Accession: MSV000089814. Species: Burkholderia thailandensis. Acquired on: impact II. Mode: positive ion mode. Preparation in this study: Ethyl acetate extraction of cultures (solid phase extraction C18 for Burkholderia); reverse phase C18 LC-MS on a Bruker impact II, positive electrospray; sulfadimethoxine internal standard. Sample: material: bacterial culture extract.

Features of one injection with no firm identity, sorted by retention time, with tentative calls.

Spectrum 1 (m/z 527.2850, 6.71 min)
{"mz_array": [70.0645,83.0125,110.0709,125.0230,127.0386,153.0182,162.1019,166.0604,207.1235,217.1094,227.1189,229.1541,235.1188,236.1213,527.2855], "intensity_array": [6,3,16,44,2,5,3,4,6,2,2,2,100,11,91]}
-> Low-mass fragments fit 125.0230 C6H5O3+, 110.0709 C5H8N3+, 70.0645 C4H8N+.

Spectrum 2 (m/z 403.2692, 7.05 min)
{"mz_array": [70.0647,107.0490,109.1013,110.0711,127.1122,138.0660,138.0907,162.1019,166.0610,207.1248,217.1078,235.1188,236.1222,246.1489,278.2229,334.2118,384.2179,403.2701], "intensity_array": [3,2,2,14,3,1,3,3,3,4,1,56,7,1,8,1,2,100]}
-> Low-mass fragments fit 138.0907 C8H12NO+, 110.0711 C5H8N3+, 70.0647 C4H8N+. Candidate ion formulas, none certain: C22H35N4O3+ (score 0.09, explains 77%).

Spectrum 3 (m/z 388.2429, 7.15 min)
{"mz_array": [86.0596,90.0545,101.0707,114.0549,129.0657,132.0805,135.1170,153.1274,161.0921,162.0958,182.1541,188.1439,200.1650,228.1595,229.1628,277.1544,299.1965,300.2002], "intensity_array": [6,7,13,11,12,10,6,23,100,7,10,13,9,86,10,9,44,7], "label": ["C4H8NO+","C3H8NO2+","C4H9N2O+","C5H8NO2+","C5H9N2O2+","C9H10N+","C10H15+","C10H17O+","C6H13N2O3+","","C11H20NO+","C13H18N+","C11H22NO2+","C12H22NO3+","","C15H21N2O3+","C15H27N2O4+ (C3H7NO2 lost)",""]}
-> C18H34N3O6+; most likely C18H33N3O6 as [M+H]+. No structure assigned. Confidence 0.86.
Ranked candidates for C18H33N3O6 [M+H]+: CCCCCCCC(O)CC(=O)NCC(=O)NC(C)C(=O)NC(C)C(=O)O (in silico) (0.19); something else (0.81)

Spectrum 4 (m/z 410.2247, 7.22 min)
{"mz_array": [70.0647,83.0849,84.0805,97.1014,129.1023,130.0864,147.1125,155.0812,167.1427,211.0697,221.1530,268.1519,293.1840,339.1890,340.1928,377.2443,393.2396,410.2258], "intensity_array": [2,2,40,2,8,16,12,4,8,4,4,11,3,20,3,2,2,100], "label": ["C4H8N+","C6H11+","C5H10N+","C7H13+","C6H13N2O+","C6H12NO2+","C6H15N2O2+","C7H11N2O2+","C11H19O+","C7H12N2NaO4+","C14H21O2+","C12H23NNaO4+","C14H26N2NaO3+","C15H28N2NaO5+ (C3H5NO lost)","","","","precursor"]}
-> Best ion formula, uncertain: C18H33N3NaO6+. Confidence 0.58.

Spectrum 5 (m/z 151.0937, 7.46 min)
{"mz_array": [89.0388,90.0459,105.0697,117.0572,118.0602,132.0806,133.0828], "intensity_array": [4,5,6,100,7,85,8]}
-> Unassigned.

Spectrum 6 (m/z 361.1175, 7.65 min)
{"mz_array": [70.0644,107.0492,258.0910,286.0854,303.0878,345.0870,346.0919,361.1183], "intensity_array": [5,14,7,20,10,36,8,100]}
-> Low-mass fragments fit 107.0492 C7H7O+. Candidate ion formulas, none certain: C21H17N2O4+ (score 0.22, explains 80%).

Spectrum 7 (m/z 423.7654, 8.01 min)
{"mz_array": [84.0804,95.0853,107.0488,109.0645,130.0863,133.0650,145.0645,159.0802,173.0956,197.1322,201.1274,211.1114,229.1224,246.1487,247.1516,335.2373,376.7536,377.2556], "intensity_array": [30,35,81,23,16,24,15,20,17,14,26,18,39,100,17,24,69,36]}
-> Low-mass fragments fit 130.0863 C6H12NO2+, 109.0645 C7H9O+, 107.0488 C7H7O+, 95.0853 C7H11+, 84.0804 C5H10N+.

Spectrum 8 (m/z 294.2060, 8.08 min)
{"mz_array": [136.0762,150.0551,151.0627,153.0771,164.0705,165.0775,166.0856,167.0925,169.0724,178.0863,182.0811,183.0892,190.0864,208.0976,276.1960,294.2067], "intensity_array": [4,3,5,3,23,8,6,4,4,4,17,24,6,9,13,100], "label": ["C8H10NO+","C8H8NO2+","C8H9NO2+•","","C9H10NO2+","C9H11NO2+•","C9H12NO2+","","C8H11NO3+•","C10H12NO2+","C9H12NO3+","C9H13NO3+•","","C11H14NO3+ (C6H14 lost)","C17H26NO2+ (H2O lost)","precursor"]}
-> C17H28NO3+; most likely C17H27NO3 as [M+H]+. No structure assigned. Confidence 0.74.
